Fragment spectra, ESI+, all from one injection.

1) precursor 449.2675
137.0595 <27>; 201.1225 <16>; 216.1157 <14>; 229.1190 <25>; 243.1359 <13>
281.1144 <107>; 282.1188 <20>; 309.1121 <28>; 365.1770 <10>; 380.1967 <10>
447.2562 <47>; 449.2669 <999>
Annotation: Ion formula probably C27H38NaO4+. Estimated probability 0.70. RT 8.2 min.
Assigned peaks: m/z 449.2669 C27H38NaO4+ precursor | m/z 281.1144 C16H18NaO3+ | m/z 243.1359 C14H20NaO2+ | m/z 229.1190 C13H18NaO2+ | m/z 137.0595 C8H9O2+

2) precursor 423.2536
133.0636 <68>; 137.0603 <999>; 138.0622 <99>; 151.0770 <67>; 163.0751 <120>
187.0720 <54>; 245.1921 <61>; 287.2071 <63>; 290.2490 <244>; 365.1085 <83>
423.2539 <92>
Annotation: Ion formula probably C27H35O4+. Estimated probability 0.50. RT 7.8 min.
Assigned peaks: m/z 423.2539 C27H35O4+ precursor | m/z 163.0751 C10H11O2+ | m/z 137.0603 C8H9O2+

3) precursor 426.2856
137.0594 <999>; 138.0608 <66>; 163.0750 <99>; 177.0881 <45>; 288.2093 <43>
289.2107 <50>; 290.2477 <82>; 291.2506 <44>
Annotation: Tentatively CCCCCCCC(CC(CCc1ccc(O)c(OC)c1)OC(C)=O)OC(C)=O or a related isomer (C23H36O6, [M+NH4]+). Estimated probability 0.59. RT 7.8 min.
Assigned peaks: m/z 290.2477 C19H32NO+ | m/z 163.0750 C10H11O2+ | m/z 137.0594 C8H9O2+
Chance of each structure for C23H36O6 [M+NH4]+: CCCCCCCC(CC(CCc1ccc(O)c(OC)c1)OC(C)=O)OC(C)=O, p=59% | other, p=41%

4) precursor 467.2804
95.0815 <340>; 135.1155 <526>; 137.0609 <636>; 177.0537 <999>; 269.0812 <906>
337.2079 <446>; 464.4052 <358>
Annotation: Ion formula probably C29H39O5+. RT 8.1 min.

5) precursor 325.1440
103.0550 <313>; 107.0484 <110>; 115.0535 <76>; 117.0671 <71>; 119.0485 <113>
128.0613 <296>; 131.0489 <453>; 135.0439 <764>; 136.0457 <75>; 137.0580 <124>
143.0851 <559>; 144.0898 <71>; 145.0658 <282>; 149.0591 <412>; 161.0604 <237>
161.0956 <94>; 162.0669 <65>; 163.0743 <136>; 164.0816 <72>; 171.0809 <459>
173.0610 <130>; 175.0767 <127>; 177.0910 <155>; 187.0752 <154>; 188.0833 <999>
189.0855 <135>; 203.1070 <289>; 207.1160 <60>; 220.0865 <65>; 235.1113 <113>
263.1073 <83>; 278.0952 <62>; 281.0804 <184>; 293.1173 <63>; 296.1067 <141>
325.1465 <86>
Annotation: [M+H]+ of C20H20O4; best candidate, uncertain: Licarin, CC=Cc1cc(OC)c2c(c1)C(C)C(c1ccc3c(c1)OCO3)O2. Estimated probability 0.56. RT 7.6 min.
Assigned peaks: m/z 325.1465 C20H21O4+ precursor | m/z 293.1173 C19H17O3+ (loss of CH4O) | m/z 281.0804 C17H13O4+ (loss of C3H8) | m/z 263.1073 C18H15O2+ (loss of C2H6O2) | m/z 235.1113 C17H15O+ (loss of C3H6O3) | m/z 207.1160 C16H15+ | m/z 203.1070 C13H15O2+ | m/z 188.0833 C12H12O2+• | m/z 187.0752 C12H11O2+ | m/z 177.0910 C11H13O2+ | m/z 171.0809 C12H11O+ | m/z 161.0956 C11H13O+ | m/z 161.0604 C10H9O2+ | m/z 149.0591 C9H9O2+ | m/z 145.0658 C10H9O+ | m/z 143.0851 C11H11+ | m/z 135.0439 C8H7O2+ | m/z 131.0489 C9H7O+ | m/z 128.0613 C10H8+• | m/z 119.0485 C8H7O+ | m/z 115.0535 C9H7+ | m/z 107.0484 C7H7O+ | m/z 103.0550 C8H7+
Chance of each structure for C20H20O4 [M+H]+: Licarin, CC=Cc1cc(OC)c2c(c1)C(C)C(c1ccc3c(c1)OCO3)O2, p=56% | CC=Cc1cc(OC)c2c(c1)C(C)C(c1ccc3cc1OCO3)O2, p=3% | other, p=41%

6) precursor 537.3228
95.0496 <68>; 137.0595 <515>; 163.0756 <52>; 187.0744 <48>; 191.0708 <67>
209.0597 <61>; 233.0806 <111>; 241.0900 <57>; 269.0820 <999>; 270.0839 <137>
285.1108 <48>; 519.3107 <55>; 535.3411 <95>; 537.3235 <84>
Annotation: Ion formula probably C33H45O6+. RT 8.4 min.

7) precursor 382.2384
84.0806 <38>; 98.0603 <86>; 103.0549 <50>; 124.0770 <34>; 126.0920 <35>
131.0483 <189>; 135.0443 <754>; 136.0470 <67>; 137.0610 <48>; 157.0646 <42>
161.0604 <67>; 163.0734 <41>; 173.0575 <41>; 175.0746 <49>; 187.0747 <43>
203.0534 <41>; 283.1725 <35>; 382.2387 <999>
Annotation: Tentatively O=C(C=CC=CCCCCCCC=Cc1ccc2c(c1)OCO2)N1CCCC1 or a related isomer (C24H31NO3, [M+H]+). Class: Benzodioxoles. Estimated probability 0.60. RT 7.9 min.
Assigned peaks: m/z 382.2387 C24H32NO3+ precursor | m/z 187.0747 C12H11O2+ | m/z 175.0746 C11H11O2+ | m/z 161.0604 C10H9O2+ | m/z 157.0646 C11H9O+ | m/z 135.0443 C8H7O2+ | m/z 131.0483 C9H7O+ | m/z 126.0920 C7H12NO+ | m/z 103.0549 C8H7+ | m/z 98.0603 C5H8NO+ | m/z 84.0806 C5H10N+
Chance of each structure for C24H31NO3 [M+H]+: O=C(C=CC=CCCCCCCC=Cc1ccc2c(c1)OCO2)N1CCCC1, p=60% | CC(C)CNC(=O)C=CC=CCCCCC=CC=Cc1ccc2c(c1)OCO2 (in silico), p=3% | other, p=37%

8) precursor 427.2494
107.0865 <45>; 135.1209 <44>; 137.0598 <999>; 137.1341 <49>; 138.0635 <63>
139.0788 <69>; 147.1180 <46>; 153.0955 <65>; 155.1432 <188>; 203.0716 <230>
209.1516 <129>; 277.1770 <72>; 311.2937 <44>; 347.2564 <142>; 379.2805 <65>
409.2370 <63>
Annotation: Ion formula probably C26H35O5+. Estimated probability 0.76. RT 8.1 min.
Assigned peaks: m/z 409.2370 C26H33O4+ (loss of H2O) | m/z 155.1432 C10H19O+ | m/z 137.0598 C8H9O2+

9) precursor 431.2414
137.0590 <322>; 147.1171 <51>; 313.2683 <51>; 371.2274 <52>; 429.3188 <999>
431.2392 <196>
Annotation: Composition C23H36NaO6+; not identified further. This scan alone may not settle the call. Much of the strong signal is not assigned to this ion. RT 7.8 min.

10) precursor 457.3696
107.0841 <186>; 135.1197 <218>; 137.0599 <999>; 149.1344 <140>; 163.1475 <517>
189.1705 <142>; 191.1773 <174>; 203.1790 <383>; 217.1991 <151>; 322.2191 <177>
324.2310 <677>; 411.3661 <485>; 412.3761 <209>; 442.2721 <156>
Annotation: Ion C30H49O3+, likely [M+H]+ of C30H48O3; structure open. RT 8.4 min.

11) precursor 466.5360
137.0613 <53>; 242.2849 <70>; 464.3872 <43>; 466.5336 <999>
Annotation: Composition C32H68N+; not identified further. RT 8.3 min.

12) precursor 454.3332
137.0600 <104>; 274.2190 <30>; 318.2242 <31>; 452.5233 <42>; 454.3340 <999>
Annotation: Ion formula probably C29H44NO3+. Estimated probability 0.53. RT 8.1 min.
Assigned peaks: m/z 454.3340 C29H44NO3+ precursor | m/z 137.0600 C8H9O2+

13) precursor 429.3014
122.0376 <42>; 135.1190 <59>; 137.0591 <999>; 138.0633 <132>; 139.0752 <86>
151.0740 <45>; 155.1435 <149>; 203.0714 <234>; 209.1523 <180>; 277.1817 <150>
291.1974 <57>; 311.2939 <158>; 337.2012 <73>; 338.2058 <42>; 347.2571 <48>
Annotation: Ion formula probably C27H41O4+. Estimated probability 0.79. RT 8.1 min.
Assigned peaks: m/z 347.2571 C22H35O3+ (loss of C5H6O) | m/z 155.1435 C10H19O+ | m/z 139.0752 C8H11O2+ | m/z 137.0591 C8H9O2+

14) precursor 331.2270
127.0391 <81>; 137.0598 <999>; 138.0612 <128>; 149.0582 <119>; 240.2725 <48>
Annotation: Ion formula probably C21H31O3+. Estimated probability 0.90. RT 7.8 min.
Assigned peaks: m/z 137.0598 C8H9O2+ | m/z 127.0391 C6H7O3+

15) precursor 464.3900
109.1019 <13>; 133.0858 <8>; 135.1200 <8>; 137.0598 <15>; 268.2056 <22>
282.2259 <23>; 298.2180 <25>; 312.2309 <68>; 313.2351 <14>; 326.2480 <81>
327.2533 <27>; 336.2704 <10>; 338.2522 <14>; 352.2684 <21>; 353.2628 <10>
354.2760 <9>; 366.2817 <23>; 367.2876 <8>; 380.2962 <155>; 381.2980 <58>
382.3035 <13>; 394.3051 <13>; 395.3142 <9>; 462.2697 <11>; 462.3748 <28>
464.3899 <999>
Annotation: Low-mass fragments fit 137.0598 C8H9O2+, 133.0858 C6H13O3+. RT 7.9 min.

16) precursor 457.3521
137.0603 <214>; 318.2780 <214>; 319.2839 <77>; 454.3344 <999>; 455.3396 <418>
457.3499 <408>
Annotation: Ion formula probably C24H50NaO6+. Another ion of the same compound would help confirm this. Much of the strong signal is not assigned to this ion. RT 8.6 min.

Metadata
Source given for the study: food metagenome
MS platform: maXis
Extract: ethanol-water
Material: food
Method: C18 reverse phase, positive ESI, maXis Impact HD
Dataset: GFOP - Food - Plate1-26;28
